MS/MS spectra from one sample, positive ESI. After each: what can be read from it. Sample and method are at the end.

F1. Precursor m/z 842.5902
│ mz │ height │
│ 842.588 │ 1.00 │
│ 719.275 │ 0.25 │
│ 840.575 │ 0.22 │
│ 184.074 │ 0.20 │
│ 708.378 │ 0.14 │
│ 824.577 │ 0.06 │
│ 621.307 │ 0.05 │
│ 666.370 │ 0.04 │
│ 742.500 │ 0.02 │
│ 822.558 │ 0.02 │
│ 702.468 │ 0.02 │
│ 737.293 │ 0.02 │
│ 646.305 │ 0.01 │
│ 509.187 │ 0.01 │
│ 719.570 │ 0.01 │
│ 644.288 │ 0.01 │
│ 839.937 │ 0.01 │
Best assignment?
Ion formula probably C46H85NO10P+. tR 4.7 min.

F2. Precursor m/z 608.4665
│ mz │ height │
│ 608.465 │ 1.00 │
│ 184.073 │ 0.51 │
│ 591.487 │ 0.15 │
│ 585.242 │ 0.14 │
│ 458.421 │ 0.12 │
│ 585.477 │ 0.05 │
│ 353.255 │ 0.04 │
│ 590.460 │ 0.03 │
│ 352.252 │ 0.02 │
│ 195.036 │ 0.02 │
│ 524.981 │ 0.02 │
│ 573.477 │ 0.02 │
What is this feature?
Ion C32H67NO7P+, likely [M+H]+ of C32H66NO7P; structure open. tR 4.9 min.
Peaks:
608.465 precursor
590.460 C32H65NO6P+
458.421 C27H56NO4+
184.073 C5H15NO4P+

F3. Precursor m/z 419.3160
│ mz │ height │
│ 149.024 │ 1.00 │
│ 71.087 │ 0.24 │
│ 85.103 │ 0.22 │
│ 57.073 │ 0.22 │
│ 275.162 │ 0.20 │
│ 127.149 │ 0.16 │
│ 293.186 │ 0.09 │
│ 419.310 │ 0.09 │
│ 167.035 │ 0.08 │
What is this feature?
Likely Diisononyl phthalate, CC(C)CCCCCCOC(=O)c1ccccc1C(=O)OCCCCCCC(C)C or a close isomer (C26H42O4, [M+H]+). A better scan would help confirm this. tR 4.7 min.
Chance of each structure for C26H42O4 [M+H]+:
Diisononyl phthalate, CC(C)CCCCCCOC(=O)c1ccccc1C(=O)OCCCCCCC(C)C, p=0.71
Bis(3,5,5-trimethylhexyl) phthalate, CC(CCOC(=O)c1ccccc1C(=O)OCCC(C)CC(C)(C)C)CC(C)(C)C, p=0.07
none of these, p=0.22
Peaks:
167.035 C8H7O4+
149.024 C8H5O3+
127.149 C9H19+

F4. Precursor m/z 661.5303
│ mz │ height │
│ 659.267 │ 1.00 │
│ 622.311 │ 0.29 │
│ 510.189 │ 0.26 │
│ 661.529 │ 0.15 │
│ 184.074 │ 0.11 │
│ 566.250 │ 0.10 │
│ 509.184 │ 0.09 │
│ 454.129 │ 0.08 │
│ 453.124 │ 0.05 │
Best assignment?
Composition C36H74N2O6P+; not identified further. Some main peaks are unassigned, so the spectrum may be mixed. tR 4.7 min.

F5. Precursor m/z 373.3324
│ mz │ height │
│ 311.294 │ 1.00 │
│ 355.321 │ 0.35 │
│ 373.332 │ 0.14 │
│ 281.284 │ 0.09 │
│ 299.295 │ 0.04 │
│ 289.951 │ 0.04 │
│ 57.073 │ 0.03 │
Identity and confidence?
Ion C22H45O4+, likely [M+H]+ of C22H44O4; structure open. tR 4.1 min.
Peaks:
373.332 precursor
355.321 C22H43O3+
311.294 C20H39O2+
299.295 C19H39O2+
281.284 C19H37O+

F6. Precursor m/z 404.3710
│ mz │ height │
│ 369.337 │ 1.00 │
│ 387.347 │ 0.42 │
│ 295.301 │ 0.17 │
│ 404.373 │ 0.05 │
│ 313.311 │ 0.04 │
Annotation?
A weak lead: MG 20:0, C23H46O4, [M+NH4]+. tR 4.6 min.
Peaks:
404.373 precursor
387.347 C23H47O4+
369.337 C23H45O3+
313.311 C20H41O2+
295.301 C20H39O+

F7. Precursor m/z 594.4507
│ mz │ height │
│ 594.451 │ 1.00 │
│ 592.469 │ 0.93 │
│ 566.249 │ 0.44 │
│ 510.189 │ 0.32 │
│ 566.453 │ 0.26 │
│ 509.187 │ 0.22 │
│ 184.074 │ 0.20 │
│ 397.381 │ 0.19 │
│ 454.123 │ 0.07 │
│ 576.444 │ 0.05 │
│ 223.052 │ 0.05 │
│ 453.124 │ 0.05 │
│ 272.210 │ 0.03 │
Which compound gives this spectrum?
Ion formula probably C31H65NO7P+. Some main peaks are unassigned, so the spectrum may be mixed. tR 4.7 min.

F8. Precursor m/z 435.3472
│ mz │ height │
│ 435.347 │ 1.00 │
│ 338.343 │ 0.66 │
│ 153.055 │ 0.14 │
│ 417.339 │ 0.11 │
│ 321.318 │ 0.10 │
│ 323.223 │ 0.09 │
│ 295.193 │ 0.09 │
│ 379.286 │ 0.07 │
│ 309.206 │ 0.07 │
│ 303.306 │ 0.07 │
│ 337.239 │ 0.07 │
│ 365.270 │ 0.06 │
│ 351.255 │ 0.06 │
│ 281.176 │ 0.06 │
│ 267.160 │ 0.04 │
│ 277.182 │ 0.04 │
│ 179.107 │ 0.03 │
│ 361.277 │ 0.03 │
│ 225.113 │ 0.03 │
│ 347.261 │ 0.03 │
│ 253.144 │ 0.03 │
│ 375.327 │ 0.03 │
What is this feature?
Ion formula probably C27H47O4+. tR 4.5 min.
Peaks:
435.347 precursor
417.339 C27H45O3+
379.286 C23H39O4+
375.327 C25H43O2+
365.270 C22H37O4+
351.255 C21H35O4+
337.239 C20H33O4+
323.223 C19H31O4+
321.318 C22H41O+
309.206 C18H29O4+
303.306 C22H39+
295.193 C17H27O4+
281.176 C16H25O4+
277.182 C17H25O3+
267.160 C15H23O4+
253.144 C14H21O4+
225.113 C12H17O4+
179.107 C11H15O2+
153.055 C8H9O3+

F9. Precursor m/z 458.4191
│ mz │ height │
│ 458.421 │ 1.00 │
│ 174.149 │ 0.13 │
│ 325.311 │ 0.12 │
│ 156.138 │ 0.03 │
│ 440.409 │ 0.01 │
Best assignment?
Ion C27H56NO4+, likely [M+H]+ of C27H55NO4; structure open. A better scan would help confirm this. tR 5.2 min.
Peaks:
458.421 precursor
440.409 C27H54NO3+
325.311 C21H41O2+
174.149 C9H20NO2+
156.138 C9H18NO+

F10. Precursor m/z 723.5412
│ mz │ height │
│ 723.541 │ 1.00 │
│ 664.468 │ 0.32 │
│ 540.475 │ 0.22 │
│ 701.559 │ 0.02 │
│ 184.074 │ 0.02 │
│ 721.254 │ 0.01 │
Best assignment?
A weak lead: SM 34:2;O2, C39H77N2O6P, [M+Na]+. tR 5.2 min.
Peaks:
723.541 precursor
664.468 C36H68NNaO6P+

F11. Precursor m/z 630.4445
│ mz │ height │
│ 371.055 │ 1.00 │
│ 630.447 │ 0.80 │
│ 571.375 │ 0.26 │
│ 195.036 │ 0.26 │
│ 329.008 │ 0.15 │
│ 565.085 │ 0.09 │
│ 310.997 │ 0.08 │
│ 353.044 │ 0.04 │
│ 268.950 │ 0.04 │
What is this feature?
Ion formula probably C32H66NNaO7P+. A better scan would help confirm this. tR 5.1 min.

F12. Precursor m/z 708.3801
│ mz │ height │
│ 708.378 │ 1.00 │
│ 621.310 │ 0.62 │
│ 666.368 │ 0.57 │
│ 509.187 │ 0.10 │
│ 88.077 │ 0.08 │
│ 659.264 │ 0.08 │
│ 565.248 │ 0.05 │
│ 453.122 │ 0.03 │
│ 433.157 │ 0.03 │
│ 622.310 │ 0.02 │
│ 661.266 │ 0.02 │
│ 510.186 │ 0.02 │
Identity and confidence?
Losses from the precursor: C2H2O to 666.368. Ranked ion formulas (unconfirmed): C33H58NO15+ 0.25. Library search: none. tR 4.7 min.

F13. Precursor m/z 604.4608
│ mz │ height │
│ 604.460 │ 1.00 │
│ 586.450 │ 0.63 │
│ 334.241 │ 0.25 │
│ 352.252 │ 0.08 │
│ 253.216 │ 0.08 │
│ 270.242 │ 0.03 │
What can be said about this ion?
Ion C33H66NO6S+, likely [M+H]+ of C33H65NO6S; structure open. Likely class: Fatty Acyls. tR 4.3 min.
Peaks:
604.460 precursor
586.450 C33H64NO5S+
352.252 C17H38NO4S+
334.241 C17H36NO3S+
270.242 C16H32NO2+
253.216 C16H29O2+

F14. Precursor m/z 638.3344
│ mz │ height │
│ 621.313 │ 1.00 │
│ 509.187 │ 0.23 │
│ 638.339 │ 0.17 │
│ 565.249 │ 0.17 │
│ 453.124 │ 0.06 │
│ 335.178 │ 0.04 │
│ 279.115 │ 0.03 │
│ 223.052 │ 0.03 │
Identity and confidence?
Ion formula probably C33H54NO7P2+. tR 4.6 min.
Chance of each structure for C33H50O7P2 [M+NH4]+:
CC(C)(C)c1ccc(OP2OCC3(CO2)COP(=O)(Oc2ccc(C(C)(C)C)cc2C(C)(C)C)OC3)c(C(C)(C)C)c1, p=0.39
none of these, p=0.61
Peaks:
638.339 precursor
621.313 C33H51O7P2+
565.249 C29H43O7P2+
509.187 C25H35O7P2+
453.124 C21H27O7P2+

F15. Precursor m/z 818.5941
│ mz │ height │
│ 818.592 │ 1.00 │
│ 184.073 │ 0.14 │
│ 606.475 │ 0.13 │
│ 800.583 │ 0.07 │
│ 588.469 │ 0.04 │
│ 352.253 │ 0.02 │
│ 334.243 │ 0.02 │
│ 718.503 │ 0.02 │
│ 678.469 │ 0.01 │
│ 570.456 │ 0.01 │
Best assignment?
Ion formula probably C44H85NO10P+. A better scan would help confirm this. tR 4.4 min.
Peaks:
818.592 precursor
800.583 C44H83NO9P+
718.503 C38H73NO9P+
678.469 C35H69NO9P+
606.475 C36H64NO6+
184.073 C5H15NO4P+

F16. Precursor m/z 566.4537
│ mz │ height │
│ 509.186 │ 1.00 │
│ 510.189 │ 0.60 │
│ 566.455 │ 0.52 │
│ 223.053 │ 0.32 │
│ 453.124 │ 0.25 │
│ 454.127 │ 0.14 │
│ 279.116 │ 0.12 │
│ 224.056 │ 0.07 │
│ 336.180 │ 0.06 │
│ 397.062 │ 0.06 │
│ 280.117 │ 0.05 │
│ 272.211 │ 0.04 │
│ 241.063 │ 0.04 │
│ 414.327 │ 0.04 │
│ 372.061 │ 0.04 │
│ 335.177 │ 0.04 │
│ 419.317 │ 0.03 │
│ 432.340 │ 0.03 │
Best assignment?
Ion formula probably C30H65NO6P+. tR 4.7 min.

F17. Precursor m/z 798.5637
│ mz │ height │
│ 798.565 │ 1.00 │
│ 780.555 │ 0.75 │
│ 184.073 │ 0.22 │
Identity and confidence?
Likely the lipid PC 36:4;O (C44H80NO9P, [M+H]+). tR 4.9 min.
Peaks:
798.565 precursor
780.555 C44H79NO8P+
184.073 C5H15NO4P+

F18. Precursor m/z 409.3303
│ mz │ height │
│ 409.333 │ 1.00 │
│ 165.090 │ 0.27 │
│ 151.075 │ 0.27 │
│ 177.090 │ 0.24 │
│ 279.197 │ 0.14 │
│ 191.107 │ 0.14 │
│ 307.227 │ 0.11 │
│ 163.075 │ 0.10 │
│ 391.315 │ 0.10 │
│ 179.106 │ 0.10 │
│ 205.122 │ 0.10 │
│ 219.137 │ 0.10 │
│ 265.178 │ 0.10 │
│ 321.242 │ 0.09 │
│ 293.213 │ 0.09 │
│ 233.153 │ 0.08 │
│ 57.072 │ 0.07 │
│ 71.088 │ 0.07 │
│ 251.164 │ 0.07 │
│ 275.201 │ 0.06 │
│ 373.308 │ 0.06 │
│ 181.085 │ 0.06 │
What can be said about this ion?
Losses from the precursor: 2 H2O to 373.308. No formula scored well. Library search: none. tR 4.9 min.

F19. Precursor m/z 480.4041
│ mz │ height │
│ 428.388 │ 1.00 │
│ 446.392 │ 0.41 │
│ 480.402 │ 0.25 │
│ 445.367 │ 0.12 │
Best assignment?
Ion formula probably C29H54NO4+. tR 5.0 min.

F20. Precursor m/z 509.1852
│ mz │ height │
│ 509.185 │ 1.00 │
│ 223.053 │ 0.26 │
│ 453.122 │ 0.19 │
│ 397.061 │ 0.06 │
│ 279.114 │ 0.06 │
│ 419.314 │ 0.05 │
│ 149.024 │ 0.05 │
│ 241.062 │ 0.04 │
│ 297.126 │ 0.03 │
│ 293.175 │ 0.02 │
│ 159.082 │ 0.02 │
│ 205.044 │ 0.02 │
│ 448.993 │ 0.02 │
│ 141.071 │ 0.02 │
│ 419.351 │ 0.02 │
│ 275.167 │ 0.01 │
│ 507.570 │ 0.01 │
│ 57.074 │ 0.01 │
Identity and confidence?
Reads as metal adduct ion. tR 4.7 min.

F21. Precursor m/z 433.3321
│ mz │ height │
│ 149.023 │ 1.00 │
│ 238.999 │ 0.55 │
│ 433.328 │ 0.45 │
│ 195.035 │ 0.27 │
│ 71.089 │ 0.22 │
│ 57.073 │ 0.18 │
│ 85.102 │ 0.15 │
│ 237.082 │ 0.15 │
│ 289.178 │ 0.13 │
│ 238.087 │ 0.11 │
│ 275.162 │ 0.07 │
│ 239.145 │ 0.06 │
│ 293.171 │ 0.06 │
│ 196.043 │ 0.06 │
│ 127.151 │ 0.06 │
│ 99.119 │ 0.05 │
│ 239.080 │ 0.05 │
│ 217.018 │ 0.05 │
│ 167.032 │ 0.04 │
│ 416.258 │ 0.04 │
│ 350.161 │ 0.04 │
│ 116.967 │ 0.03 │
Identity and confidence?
Ion formula probably C27H45O4+. A better scan would help confirm this. tR 5.1 min.

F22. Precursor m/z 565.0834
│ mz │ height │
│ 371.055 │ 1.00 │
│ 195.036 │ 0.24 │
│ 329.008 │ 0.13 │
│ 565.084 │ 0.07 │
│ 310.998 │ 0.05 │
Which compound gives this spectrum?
Ranked ion formulas (unconfirmed): C16H27N2O16P2+ 0.18. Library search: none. tR 5.1 min.

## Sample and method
Sample origin: Mus musculus
Study design: Agouti mouse dams were fed control, Mediterranean or western diets before and during pregnancy and lactation. Plasma lipidomics of offspring at about 10 months of age tests whether prenatal diet changes lipid composition and metabolic risk.
Material: plasma
Method: QTOF positive mode
Time: 10.1 months of age
Treatment: Mediterranean diet (maternal)
Data set: Metabolomics Workbench ST000779 - GNPS - Lipidomics pilot project for mice exposure to bisphenol A and high fat diets
